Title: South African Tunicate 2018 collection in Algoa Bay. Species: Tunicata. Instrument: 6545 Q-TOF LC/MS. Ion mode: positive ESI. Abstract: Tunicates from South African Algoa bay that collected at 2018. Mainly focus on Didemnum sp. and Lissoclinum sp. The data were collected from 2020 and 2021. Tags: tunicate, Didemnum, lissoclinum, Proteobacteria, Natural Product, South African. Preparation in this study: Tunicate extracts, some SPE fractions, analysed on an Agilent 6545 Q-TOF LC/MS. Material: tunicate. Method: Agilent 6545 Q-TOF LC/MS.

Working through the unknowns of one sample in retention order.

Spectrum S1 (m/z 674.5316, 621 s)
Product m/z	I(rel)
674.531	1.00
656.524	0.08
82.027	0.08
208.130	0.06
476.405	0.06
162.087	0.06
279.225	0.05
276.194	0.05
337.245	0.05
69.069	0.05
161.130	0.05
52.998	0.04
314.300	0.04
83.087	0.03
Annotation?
Ion formula probably C39H73NNaO6+. This ion alone may not settle the call.
Fragment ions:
69.069 C5H9+
82.027 C2H5NNaO+
162.087 C8H13NNaO+
208.130 C10H19NNaO2+
476.405 C28H55NNaO3+
674.531 C39H73NNaO6+ precursor

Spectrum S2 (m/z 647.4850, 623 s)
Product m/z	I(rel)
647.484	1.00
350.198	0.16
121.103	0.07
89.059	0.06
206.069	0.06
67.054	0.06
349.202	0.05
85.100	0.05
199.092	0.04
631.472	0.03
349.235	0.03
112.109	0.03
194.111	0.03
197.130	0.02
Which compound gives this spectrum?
Small ions: 89.059 C4H9O2+, 85.100 C6H13+, 67.054 C5H7+.

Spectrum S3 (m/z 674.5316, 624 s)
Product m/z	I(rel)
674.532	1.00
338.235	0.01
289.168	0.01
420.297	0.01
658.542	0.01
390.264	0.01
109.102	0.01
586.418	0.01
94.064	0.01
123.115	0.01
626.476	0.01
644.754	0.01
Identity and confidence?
Ion formula probably C39H73NNaO6+. This ion alone may not settle the call.

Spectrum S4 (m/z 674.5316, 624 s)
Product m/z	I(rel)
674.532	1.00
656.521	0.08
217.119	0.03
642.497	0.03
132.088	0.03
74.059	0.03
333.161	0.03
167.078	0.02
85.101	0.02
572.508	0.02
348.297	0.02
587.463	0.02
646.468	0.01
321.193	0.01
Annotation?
Ion formula probably C39H73NNaO6+. This ion alone may not settle the call.
Fragment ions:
85.101 C6H13+
217.119 C12H18NaO2+
321.193 C18H27NO4+•
656.521 C39H71NNaO5+ loss of H2O
674.532 C39H73NNaO6+ precursor

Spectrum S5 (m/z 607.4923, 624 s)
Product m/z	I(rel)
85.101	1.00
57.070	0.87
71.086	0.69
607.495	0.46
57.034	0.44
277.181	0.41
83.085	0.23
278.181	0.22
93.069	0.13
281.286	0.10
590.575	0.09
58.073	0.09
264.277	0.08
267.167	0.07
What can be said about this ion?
Ion formula probably C37H67O6+. A better scan would help confirm this.
Fragment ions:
57.034 C3H5O+
57.070 C4H9+
83.085 C6H11+
85.101 C6H13+
93.069 C7H9+
607.495 C37H67O6+ precursor

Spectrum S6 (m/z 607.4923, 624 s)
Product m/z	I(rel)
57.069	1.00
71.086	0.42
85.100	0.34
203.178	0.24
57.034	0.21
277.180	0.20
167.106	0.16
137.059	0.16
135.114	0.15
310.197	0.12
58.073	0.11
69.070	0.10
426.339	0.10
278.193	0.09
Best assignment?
Ion formula probably C37H67O6+. A better scan would help confirm this.
Fragment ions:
57.034 C3H5O+
57.069 C4H9+
69.070 C5H9+
85.100 C6H13+
137.059 C8H9O2+
167.106 C10H15O2+
203.178 C15H23+

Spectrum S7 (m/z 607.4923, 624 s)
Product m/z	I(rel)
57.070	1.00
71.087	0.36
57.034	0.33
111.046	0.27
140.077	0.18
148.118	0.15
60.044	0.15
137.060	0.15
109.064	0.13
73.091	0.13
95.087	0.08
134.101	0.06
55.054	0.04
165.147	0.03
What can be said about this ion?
Ion formula probably C37H67O6+.
Fragment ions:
55.054 C4H7+
57.034 C3H5O+
57.070 C4H9+
109.064 C7H9O+
137.060 C8H9O2+

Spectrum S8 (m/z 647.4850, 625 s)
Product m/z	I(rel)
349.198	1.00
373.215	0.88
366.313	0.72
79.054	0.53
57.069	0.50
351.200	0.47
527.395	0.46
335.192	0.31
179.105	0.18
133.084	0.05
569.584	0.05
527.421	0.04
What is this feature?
Tentative formulas, best first: C34H67N2O9+ (score 0.16, explains 81%). Small ions: 79.054 C6H7+.

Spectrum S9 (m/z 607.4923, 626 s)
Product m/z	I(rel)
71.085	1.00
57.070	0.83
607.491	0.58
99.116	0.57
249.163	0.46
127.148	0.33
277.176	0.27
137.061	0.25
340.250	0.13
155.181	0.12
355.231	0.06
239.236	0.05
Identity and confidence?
Ion formula probably C37H67O6+.
Fragment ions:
57.070 C4H9+
71.085 C5H11+
99.116 C7H15+
127.148 C9H19+
239.236 C16H31O+
249.163 C19H21+
607.491 C37H67O6+ precursor

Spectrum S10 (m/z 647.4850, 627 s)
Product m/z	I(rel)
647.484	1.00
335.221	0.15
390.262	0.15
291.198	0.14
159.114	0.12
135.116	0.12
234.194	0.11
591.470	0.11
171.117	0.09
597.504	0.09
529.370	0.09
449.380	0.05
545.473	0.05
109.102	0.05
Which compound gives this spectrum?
Small ions: 171.117 C13H15+, 135.116 C10H15+.

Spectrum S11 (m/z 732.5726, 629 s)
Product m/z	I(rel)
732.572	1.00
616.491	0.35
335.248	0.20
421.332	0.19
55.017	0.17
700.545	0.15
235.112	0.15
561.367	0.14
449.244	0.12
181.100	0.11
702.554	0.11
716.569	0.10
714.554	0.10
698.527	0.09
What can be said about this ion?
Losses from the precursor: CH4O to 700.545.

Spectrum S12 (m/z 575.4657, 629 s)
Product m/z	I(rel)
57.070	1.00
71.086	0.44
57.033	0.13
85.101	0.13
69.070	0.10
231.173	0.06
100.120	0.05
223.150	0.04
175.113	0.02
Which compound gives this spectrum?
Ion formula probably C36H63O5+. A better scan would help confirm this.
Fragment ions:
57.033 C3H5O+
57.070 C4H9+
69.070 C5H9+
71.086 C5H11+
85.101 C6H13+
231.173 C16H23O+

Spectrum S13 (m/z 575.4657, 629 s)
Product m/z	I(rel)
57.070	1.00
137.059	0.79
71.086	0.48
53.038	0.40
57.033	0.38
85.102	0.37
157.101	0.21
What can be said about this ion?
Ion formula probably C36H63O5+. A better scan would help confirm this.
Fragment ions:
53.038 C4H5+
57.033 C3H5O+
57.070 C4H9+
137.059 C8H9O2+
157.101 C12H13+

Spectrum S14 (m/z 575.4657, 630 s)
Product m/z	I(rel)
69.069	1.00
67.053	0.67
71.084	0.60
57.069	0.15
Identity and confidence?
Ion formula probably C36H63O5+. Some main peaks are unassigned, so the spectrum may be mixed.

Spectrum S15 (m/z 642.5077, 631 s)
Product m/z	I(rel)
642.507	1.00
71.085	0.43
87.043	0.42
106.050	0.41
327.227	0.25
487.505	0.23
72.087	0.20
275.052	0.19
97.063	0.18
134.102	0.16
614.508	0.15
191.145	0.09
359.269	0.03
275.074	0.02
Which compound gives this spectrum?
Losses from the precursor: CO to 614.508. Small ions: 106.050 C3H8NO3+, 87.043 C4H7O2+, 71.085 C5H11+.
